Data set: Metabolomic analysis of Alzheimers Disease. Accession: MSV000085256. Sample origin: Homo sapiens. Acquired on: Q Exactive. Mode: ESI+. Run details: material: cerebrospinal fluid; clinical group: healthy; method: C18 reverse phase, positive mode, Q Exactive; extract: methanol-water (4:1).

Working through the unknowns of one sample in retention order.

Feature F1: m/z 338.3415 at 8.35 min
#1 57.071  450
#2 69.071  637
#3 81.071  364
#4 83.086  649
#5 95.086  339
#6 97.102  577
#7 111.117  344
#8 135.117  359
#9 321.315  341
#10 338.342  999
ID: C22H44NO+; most likely C22H43NO as [M+H]+. No structure assigned. (p = 0.94).
Assigned peaks: m/z 57.071 C4H9+ | m/z 69.071 C5H9+ | m/z 81.071 C6H9+ | m/z 83.086 C6H11+ | m/z 95.086 C7H11+ | m/z 97.102 C7H13+ | m/z 111.117 C8H15+ | m/z 135.117 C10H15+ | m/z 321.315 C22H41O+ (loss of NH3) | m/z 338.342 C22H44NO+ (precursor)

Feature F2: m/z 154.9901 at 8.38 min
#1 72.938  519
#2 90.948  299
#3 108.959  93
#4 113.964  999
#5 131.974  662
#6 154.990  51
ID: Reads as inorganic or metal-containing ion. (p = 0.80)

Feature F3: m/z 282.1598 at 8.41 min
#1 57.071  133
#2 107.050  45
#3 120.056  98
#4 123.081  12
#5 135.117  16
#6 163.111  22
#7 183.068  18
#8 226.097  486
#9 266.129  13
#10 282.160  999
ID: [M+H]+ of C17H19N3O; best candidate, uncertain: 2-(benzotriazol-2-yl)-6-tert-butyl-4-methylphenol, Cc1cc(-n2nc3ccccc3n2)c(O)c(C(C)(C)C)c1. Class: Azoles. (p = 0.62).
Ranked candidates for C17H19N3O [M+H]+: 2-(benzotriazol-2-yl)-6-tert-butyl-4-methylphenol, Cc1cc(-n2nc3ccccc3n2)c(O)c(C(C)(C)C)c1: 0.62 | 2-(benzotriazol-2-yl)-6-tert-butyl-3-methylphenol, Cc1ccc(C(C)(C)C)c(O)c1-n1nc2ccccc2n1: 0.04 | 6-(benzotriazol-2-yl)-2-tert-butyl-3-methylphenol, Cc1ccc(-n2nc3ccccc3n2)c(O)c1C(C)(C)C: 0.04 | 2-(benzotriazol-2-yl)-4-tert-butyl-6-methylphenol, Cc1cc(C(C)(C)C)cc(-n2nc3ccccc3n2)c1O: 0.03 | something else: 0.27
Assigned peaks: m/z 57.071 C4H9+ | m/z 107.050 C7H7O+ (loss of C10H13N3) | m/z 120.056 C6H6N3+ (loss of C11H14O) | m/z 163.111 C11H15O+ (loss of C6H5N3) | m/z 226.097 C13H12N3O+ (loss of C4H8) | m/z 282.160 C17H20N3O+ (precursor)
